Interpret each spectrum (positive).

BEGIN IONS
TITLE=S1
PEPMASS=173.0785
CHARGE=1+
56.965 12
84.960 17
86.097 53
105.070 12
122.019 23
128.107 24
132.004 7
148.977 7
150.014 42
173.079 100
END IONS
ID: No annotation. RT 2.0 min.

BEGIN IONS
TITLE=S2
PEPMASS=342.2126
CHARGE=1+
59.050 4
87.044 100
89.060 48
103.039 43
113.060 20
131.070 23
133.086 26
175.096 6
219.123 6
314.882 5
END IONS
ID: Fragment formulas: 103.039 C4H7O3+, 89.060 C4H9O2+, 87.044 C4H7O2+. C14H32NO8+; most likely C14H28O8 as [M+NH4]+. No structure assigned. RT 2.0 min.
Ranked candidates for C14H28O8 [M+NH4]+: CCOC(=O)COCCOCCOCCOCCOCCO: 12% | formylmethyl hexaethylene glycol, O=CCOCCOCCOCCOCCOCCOCCO: 9% | other: 79%

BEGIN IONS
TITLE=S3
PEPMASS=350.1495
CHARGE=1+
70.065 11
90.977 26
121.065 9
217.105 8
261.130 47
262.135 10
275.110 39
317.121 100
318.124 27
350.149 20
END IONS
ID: Fragments with one fitting formula: 121.065 C8H9O+, 70.065 C4H8N+. RT 2.0 min.

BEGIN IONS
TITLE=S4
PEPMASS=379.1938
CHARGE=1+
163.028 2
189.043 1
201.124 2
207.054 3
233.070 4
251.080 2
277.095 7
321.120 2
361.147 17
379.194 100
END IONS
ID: Composition C15H32NaO9+; not identified further. This ion alone may not settle the call. RT 2.1 min.

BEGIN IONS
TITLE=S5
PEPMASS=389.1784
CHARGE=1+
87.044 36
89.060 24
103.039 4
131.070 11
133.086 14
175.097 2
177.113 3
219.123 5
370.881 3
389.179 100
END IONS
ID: Best ion formula, uncertain: C16H30NaO9+. This ion alone may not settle the call. RT 2.1 min.

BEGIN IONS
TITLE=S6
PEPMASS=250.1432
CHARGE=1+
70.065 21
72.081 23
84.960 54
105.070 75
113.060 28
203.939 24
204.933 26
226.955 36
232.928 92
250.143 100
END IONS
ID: Assigned ions: 113.060 C6H9O2+, 105.070 C8H9+, 72.081 C4H10N+, 70.065 C4H8N+. Best ion formula, uncertain: C14H20NO3+. RT 2.1 min.

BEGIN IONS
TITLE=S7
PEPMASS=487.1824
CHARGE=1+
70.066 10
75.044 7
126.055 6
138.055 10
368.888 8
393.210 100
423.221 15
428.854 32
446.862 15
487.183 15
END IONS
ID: Fragments with one fitting formula: 75.044 C3H7O2+, 70.066 C4H8N+. RT 2.1 min.

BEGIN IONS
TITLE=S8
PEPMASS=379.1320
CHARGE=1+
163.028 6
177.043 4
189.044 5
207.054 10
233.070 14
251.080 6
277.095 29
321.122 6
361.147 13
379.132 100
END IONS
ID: Likely metal adduct ion. RT 2.1 min.

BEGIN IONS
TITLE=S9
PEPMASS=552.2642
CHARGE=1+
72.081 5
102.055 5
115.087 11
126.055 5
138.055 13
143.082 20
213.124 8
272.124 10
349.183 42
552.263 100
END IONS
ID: Losses from the precursor: C8H13NO5 to 349.183. Fragments with one fitting formula: 143.082 C6H11N2O2+, 138.055 C7H8NO2+, 126.055 C6H8NO2+, 115.087 C5H11N2O+, 102.055 C4H8NO2+, 72.081 C4H10N+. RT 2.1 min.

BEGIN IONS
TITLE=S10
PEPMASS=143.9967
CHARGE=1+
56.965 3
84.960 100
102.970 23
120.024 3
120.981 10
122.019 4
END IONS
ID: Likely inorganic or metal-containing ion. RT 2.1 min.

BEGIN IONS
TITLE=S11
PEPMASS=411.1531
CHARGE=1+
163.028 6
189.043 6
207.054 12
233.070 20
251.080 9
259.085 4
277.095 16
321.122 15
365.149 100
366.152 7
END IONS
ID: Losses from the precursor: CH2O2 to 365.149. Formula candidates: C14H27N4O8S+, score 0.16. RT 2.1 min.

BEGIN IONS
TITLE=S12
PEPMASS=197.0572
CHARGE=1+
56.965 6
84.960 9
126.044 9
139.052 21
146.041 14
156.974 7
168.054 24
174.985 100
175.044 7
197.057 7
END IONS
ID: Best ion formula, uncertain: C11H10NaO2+. This ion alone may not settle the call. Some main peaks are unassigned, so the spectrum may be mixed. RT 2.1 min.

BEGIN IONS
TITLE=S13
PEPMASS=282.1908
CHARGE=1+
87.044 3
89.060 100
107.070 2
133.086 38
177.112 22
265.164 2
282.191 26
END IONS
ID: Assigned ions: 177.112 C8H17O4+, 89.060 C4H9O2+. [M+NH4]+ of C12H24O6, probably 18-Crown-6, C1COCCOCCOCCOCCOCCO1. Likely class: Organooxygen compounds. RT 2.2 min.
Ranked candidates for C12H24O6 [M+NH4]+: 18-Crown-6, C1COCCOCCOCCOCCOCCO1: 79% | other: 21%

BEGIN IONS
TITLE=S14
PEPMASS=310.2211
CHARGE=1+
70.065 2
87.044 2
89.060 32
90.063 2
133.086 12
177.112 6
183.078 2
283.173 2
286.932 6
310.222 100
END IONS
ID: Best ion formula, uncertain: C14H32NO6+. A better scan would help confirm this. RT 2.2 min.

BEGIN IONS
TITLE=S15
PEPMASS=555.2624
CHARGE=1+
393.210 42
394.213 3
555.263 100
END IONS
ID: Losses from the precursor: C6H10O5 to 393.210. C22H44NaO14+; most likely C22H44O14 as [M+Na]+. No structure assigned. RT 2.2 min.
Ranked candidates for C22H44O14 [M+Na]+: OCCOCCOCCOCCOCCOCCOCCOCCOC1OC(CO)C(O)C(O)C1O (in silico): 18% | other: 82%

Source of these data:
Organism or sample type: Homo sapiens
Acquired on: Q Exactive
Study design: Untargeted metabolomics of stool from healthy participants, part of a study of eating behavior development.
Method: C18 RP-UHPLC, Q Exactive, positive mode
Material: stool
Extract: ethanol-water (9:1)
Clinical group: healthy
Project: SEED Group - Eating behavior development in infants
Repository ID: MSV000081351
